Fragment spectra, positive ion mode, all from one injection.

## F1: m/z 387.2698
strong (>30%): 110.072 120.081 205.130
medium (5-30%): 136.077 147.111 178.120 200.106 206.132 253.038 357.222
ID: Fragments with one fitting formula: 120.081 C8H10N+. Often a marker: 120.081 (phenylalanine immonium); isomers are possible. Formula: undetermined. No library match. Retention 3.9 min.

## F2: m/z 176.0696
strong (>30%): 103.054 [C8H7+] 130.065 [C9H8N+]
medium (5-30%): 104.058 118.919 128.048 [C9H6N+] 131.069 156.960
weak (<5%): 129.914 157.084
ID: Tentatively Indole-3-acetic acid, O=C(O)Cc1c[nH]c2ccccc12 (C10H9NO2, [M+H]+). (p = 0.69). Retention 4.0 min.
Possible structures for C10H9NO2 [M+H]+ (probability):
  Indole-3-acetic acid, O=C(O)Cc1c[nH]c2ccccc12 69%
  something else 31%

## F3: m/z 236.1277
strong (>30%): 120.080 [C8H10N+]
medium (5-30%): 99.031 103.057 107.049 [C7H7O+] 119.086 138.021 167.036 175.127 179.108 202.127
ID: C13H18NO3+; most likely C13H17NO3 as [M+H]+. No structure assigned. (p = 0.85). Retention 4.3 min.
Possible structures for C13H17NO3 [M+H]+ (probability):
  Phe-C4:0, CCCC(=O)NC(Cc1ccccc1)C(=O)O 11%
  2-(2-methylpropanoylamino)-3-phenylpropanoic acid, CC(C)C(=O)NC(Cc1ccccc1)C(=O)O 10%
  something else 79%

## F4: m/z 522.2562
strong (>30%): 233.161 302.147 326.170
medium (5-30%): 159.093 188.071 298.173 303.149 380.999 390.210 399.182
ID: Formula: undetermined. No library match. Retention 4.4 min.

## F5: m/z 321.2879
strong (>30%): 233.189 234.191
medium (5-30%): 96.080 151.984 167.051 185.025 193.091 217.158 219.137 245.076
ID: Fragments with one fitting formula: 96.080 C6H10N+. Formula: undetermined. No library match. Retention 4.4 min.

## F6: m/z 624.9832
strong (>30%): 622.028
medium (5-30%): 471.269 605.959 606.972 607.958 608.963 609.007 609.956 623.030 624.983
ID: Mass differences fit NH3 to 607.958, H2O to 606.972. Formula: undetermined. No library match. Retention 4.5 min.

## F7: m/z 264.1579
strong (>30%): 120.081 [C8H10N+] 121.082
medium (5-30%): 103.055 [C8H7+] 105.070 [C8H9+] 111.104 133.009 149.058 [C9H9O2+] 166.085 [C9H12NO2+] 170.115 173.044
ID: [M+H]+ of C15H21NO3; a weak lead is Phe-C6:0, CCCCCC(=O)NC(Cc1ccccc1)C(=O)O or something close to it. (p = 0.58). Retention 5.1 min.
Possible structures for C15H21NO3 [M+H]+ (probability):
  Phe-C6:0, CCCCCC(=O)NC(Cc1ccccc1)C(=O)O 43%
  2-(4-methylpentanoylamino)-3-phenylpropanoic acid, CC(C)CCC(=O)NC(Cc1ccccc1)C(=O)O 21%
  something else 36%

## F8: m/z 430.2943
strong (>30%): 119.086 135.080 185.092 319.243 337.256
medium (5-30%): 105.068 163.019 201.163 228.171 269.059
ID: Fragments with one fitting formula: 135.080 C9H11O+, 119.086 C9H11+. Formula: undetermined. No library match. Retention 5.1 min.

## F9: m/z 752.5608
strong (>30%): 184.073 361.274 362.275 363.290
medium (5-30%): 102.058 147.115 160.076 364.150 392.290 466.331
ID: Formula: undetermined. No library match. Retention 5.2 min.

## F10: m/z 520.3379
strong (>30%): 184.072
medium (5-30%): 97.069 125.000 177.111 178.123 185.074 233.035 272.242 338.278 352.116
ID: Tentative composition C26H51NO7P+. Retention 5.5 min.

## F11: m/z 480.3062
strong (>30%): 121.100 [C9H13+] 337.271 [C21H37O3+] 339.286 [C21H39O3+] 340.290
medium (5-30%): 105.979 109.099 135.116 [C10H15+] 164.917 338.279 [C17H41NO3P+] 478.318
ID: Tentative composition C23H47NO7P+. (p = 0.84). Retention 5.8 min.

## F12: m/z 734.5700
strong (>30%): 184.073 [C5H15NO4P+]
medium (5-30%): 185.075 186.084 317.328 318.293 329.170 [C13H30O7P+] 373.219 437.189 734.575 [precursor]
weak (<5%): 257.168
ID: Tentative composition C40H81NO8P+. (p = 0.69). Retention 5.8 min.

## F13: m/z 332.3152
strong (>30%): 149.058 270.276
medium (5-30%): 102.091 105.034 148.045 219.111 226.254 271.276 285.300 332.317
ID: Tentative composition C19H42NO3+. Much of the strong signal is not assigned to this ion. Retention 5.9 min.

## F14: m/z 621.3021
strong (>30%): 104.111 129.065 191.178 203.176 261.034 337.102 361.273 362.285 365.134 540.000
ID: Formula: undetermined. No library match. Retention 6.1 min.

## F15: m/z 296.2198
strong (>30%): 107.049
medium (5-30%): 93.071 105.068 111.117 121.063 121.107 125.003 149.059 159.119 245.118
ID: C17H30NO3+; most likely C17H29NO3 as [M+H]+. No structure assigned. Much of the strong signal is not assigned to this ion. Retention 6.3 min.

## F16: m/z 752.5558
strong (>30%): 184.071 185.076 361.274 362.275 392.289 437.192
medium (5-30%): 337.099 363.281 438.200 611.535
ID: Tentative composition C43H79NO7P+. Retention 6.3 min.

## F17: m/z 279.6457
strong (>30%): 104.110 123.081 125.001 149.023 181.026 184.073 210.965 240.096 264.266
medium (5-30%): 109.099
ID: Formula: undetermined. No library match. Retention 6.4 min.

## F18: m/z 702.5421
strong (>30%): 184.072 [C5H15NO4P+] 339.288 [C21H39O3+] 365.133
medium (5-30%): 163.078 266.279 279.265 [C19H35O+] 286.277 364.258 [C18H39NO4P+] 437.193 561.521 [C37H69O3+]
ID: Tentative composition C39H77NO7P+. Likely class: Glycerophospholipids. (p = 0.69). Retention 6.4 min.

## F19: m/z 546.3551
strong (>30%): 184.073 [C5H15NO4P+]
medium (5-30%): 104.108 146.982 [C4H4O4P+] 185.075 339.291 459.253 485.262 486.264
weak (<5%): 125.000 [C2H6O4P+] 207.997
ID: A weak lead: LPC 20:3, C28H52NO7P, [M+H]+. (p = 0.69). Retention 6.6 min.

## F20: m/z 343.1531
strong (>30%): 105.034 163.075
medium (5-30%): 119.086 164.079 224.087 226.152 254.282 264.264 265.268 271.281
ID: Tentative composition C20H23O5+. Retention 6.7 min.

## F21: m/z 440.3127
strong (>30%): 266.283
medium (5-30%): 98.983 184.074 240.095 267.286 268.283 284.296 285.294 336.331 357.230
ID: Tentative composition C28H42NO3+. Retention 6.7 min.

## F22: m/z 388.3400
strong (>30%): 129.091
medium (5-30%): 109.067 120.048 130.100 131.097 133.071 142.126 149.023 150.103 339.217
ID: Tentative composition C22H46NO4+. Much of the strong signal is not assigned to this ion. Retention 6.7 min.

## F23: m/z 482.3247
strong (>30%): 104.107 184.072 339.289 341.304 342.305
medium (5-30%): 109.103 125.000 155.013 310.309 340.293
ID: Fragments with one fitting formula: 104.107 C5H14NO+. Often a marker: 104.107 (choline); isomers are possible. Formula: undetermined. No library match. Retention 6.8 min.

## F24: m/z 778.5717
strong (>30%): 184.072 [C5H15NO4P+] 387.289 [C25H39O3+]
medium (5-30%): 146.981 203.175 247.240 [C18H31+] 341.300 361.272 [C23H37O3+] 362.276 363.293 [C26H37N+•] 385.270
ID: Tentative composition C45H81NO7P+. Retention 7.4 min.

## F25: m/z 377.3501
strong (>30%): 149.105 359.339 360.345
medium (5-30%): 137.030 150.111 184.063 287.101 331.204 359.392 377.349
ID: Tentative composition C24H45N2O+. Much of the strong signal is not assigned to this ion. Retention 7.4 min.

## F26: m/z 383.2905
strong (>30%): 134.096 [C9H12N+] 148.110 167.106 [C10H15O2+] 176.107 [C11H14NO+] 194.118 [C11H16NO2+]
medium (5-30%): 121.102 [C9H13+] 149.095 [C10H13O+] 166.123 [C10H16NO+] 177.108 212.127 [C11H18NO3+]
ID: Tentative composition C21H39N2O4+. This scan alone may not settle the call. (p = 0.73). Retention 7.7 min.

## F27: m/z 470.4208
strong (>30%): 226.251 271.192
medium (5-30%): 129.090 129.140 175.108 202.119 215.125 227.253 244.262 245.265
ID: Formula: undetermined. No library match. Retention 7.8 min.

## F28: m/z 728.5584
strong (>30%): 184.073 [C5H15NO4P+]
medium (5-30%): 337.272 [C21H37O3+] 339.286 [C21H39O3+] 340.290 341.299 361.271 [C23H37O3+] 362.275 363.286 [C23H39O3+] 364.262 587.542
ID: The ion is C41H79NO7P+. Likely class: Glycerophospholipids. This scan alone may not settle the call. (p = 0.92). Retention 8.1 min.

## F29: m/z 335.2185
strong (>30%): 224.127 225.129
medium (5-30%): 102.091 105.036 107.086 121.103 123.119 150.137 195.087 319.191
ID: Fragments with one fitting formula: 107.086 C8H11+. Formula: undetermined. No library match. Retention 8.1 min.

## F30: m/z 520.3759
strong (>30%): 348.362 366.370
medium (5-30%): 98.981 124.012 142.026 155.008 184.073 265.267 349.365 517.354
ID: Formula: undetermined. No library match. Retention 8.1 min.

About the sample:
Organism: Homo sapiens
MS platform: maXis
This injection: dose: pH 5; clinical group: cystic fibrosis; treatment: culture in medium at set pH; material: cystic fibrosis sputum
Project: WinCF pH Experiment Dec 2015
Repository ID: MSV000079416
